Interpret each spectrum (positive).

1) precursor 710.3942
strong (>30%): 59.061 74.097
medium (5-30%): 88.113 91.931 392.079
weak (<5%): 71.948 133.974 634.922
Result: Small ions: 88.113 C5H14N+, 74.097 C4H12N+, 59.061 C2H7N2+. Eluted at 256 s.

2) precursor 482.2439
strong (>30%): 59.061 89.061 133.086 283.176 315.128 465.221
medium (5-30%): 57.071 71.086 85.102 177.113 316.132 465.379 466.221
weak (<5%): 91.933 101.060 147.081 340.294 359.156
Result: Ion formula probably C23H42Cl2NO5+. Confidence 0.69. Eluted at 256 s.
Peaks: 465.221 C23H39Cl2O5+ | 85.102 C6H13+ | 71.086 C5H11+ | 57.071 C4H9+
Ranked candidates for C23H38Cl2O5 [M+NH4]+: CCCCCCCCCc1cc(Cl)c(OCCOCCOCCOCCO)c(Cl)c1 (in silico) 0.16 | something else 0.84

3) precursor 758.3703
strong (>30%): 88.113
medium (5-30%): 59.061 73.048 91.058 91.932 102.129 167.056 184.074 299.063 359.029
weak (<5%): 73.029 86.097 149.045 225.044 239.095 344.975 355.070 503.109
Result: Small ions: 102.129 C6H16N+, 88.113 C5H14N+, 59.061 C2H7N2+. Eluted at 256 s.

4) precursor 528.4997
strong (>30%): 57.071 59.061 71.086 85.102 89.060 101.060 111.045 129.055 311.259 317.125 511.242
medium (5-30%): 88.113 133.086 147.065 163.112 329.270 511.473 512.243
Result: Ion C32H66NO4+, likely [M+NH4]+ of C32H62O4; structure open. Confidence 0.86. Eluted at 257 s.
Peaks: 511.473 C32H63O4+ | 329.270 C19H37O4+ | 163.112 C11H15O+ | 147.065 C6H11O4+ | 129.055 C6H9O3+ | 111.045 C6H7O2+ | 101.060 C5H9O2+ | 85.102 C6H13+ | 71.086 C5H11+ | 57.071 C4H9+
Ranked candidates for C32H62O4 [M+NH4]+: bis(11-methyldodecyl) hexanedioate, CC(C)CCCCCCCCCCOC(=O)CCCCC(=O)OCCCCCCCCCCC(C)C 0.16 | ditridecyl hexanedioate, CCCCCCCCCCCCCOC(=O)CCCCC(=O)OCCCCCCCCCCCCC 0.12 | something else 0.72

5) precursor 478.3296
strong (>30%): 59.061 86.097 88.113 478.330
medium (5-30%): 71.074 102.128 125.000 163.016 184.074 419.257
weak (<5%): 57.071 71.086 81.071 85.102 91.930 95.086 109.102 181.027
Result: The ion is C24H49NO6P+. Confidence 0.98. Eluted at 257 s.
Peaks: 478.330 precursor | 419.257 C21H40O6P+ | 184.074 C5H15NO4P+ | 163.016 C5H8O4P+ | 125.000 C2H6O4P+ | 102.128 C6H16N+ | 88.113 C5H14N+ | 86.097 C5H12N+

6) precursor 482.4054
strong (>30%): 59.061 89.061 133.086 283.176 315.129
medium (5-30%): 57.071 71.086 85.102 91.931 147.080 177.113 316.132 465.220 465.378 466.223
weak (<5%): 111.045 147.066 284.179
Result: Ion C25H56NO7+, likely [M+NH4]+ of C25H52O7; structure open. A better scan would help confirm this. Confidence 0.87. Eluted at 258 s.
Peaks: 283.176 C12H27O7+ | 147.080 C10H11O+ | 147.066 C6H11O4+ | 85.102 C6H13+ | 71.086 C5H11+ | 57.071 C4H9+
Ranked candidates for C25H52O7 [M+NH4]+: CCCCCCCCCCCCCOCCOCCOCCOCCOCCOCCO 0.25 | CCCCCCCCCCCC(C)OCCOCCOCCOCCOCCOCCO (in silico) 0.05 | something else 0.70

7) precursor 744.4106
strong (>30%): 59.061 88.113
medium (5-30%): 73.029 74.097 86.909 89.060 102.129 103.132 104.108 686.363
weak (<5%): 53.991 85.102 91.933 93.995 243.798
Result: Small ions: 104.108 C5H14NO+, 102.129 C6H16N+, 89.060 C4H9O2+, 88.113 C5H14N+, 74.097 C4H12N+, 73.029 C3H5O2+, 59.061 C2H7N2+. Eluted at 258 s.

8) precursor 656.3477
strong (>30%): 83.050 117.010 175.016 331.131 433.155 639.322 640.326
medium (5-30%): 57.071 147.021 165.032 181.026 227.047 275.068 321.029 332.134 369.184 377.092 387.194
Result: Precursor loses NH3 to 639.322. Small ions: 83.050 C5H7O+, 57.071 C4H9+. Eluted at 259 s.

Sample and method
Organism or sample type: Homo sapiens
Mass spectrometer: Q-Exactive
Preparation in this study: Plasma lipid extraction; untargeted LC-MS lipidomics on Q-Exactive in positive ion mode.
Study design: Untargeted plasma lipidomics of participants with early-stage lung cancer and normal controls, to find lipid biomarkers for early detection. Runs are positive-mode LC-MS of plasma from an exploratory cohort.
Clinical group: early-stage lung cancer
Method: positive mode LC-MS, Q-Exactive
Material: plasma
Project: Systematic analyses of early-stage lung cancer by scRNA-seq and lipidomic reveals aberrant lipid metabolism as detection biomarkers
